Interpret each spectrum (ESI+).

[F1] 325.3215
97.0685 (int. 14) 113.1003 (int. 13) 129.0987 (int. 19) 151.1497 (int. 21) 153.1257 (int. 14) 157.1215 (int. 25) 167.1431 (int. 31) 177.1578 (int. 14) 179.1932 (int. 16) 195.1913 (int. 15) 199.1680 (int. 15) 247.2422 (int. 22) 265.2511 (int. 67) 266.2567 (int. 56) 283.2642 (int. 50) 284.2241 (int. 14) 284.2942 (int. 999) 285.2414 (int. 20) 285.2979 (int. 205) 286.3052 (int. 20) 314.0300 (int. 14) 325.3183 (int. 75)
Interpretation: Best ion formula, uncertain: C20H41N2O+. This ion alone may not settle the call. Retention 7.8 min.
Peaks: 325.3183 precursor; 284.2942 C18H38NO+ loss of C2H3N; 265.2511 C18H33O+ loss of C2H8N2

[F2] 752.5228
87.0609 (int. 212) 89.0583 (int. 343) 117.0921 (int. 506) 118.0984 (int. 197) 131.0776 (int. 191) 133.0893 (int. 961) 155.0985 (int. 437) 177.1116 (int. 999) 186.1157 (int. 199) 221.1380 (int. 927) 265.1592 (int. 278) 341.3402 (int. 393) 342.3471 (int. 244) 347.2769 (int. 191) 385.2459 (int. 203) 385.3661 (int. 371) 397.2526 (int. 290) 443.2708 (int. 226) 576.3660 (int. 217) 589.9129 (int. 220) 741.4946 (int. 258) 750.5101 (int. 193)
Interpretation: Low-mass fragments fit 89.0583 C4H9O2+. Often a marker: 89.0583 (polyethylene glycol unit); isomers are possible. Retention 8.1 min.

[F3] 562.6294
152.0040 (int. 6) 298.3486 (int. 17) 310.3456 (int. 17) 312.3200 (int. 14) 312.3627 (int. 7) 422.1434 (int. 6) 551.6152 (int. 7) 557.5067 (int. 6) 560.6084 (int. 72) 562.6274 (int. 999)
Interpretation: Best ion formula, uncertain: C39H80N+. Retention 8.1 min.

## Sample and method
Instrument: maXis
Preparation in this study: Skin swab extracts analysed by LC-MS/MS on a maXis qTOF instrument.
Study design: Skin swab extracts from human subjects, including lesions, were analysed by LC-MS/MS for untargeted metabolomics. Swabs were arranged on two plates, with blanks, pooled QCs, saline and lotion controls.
Run type: standard
Material: Aveeno body product (lotion)
Data set: skin swabs
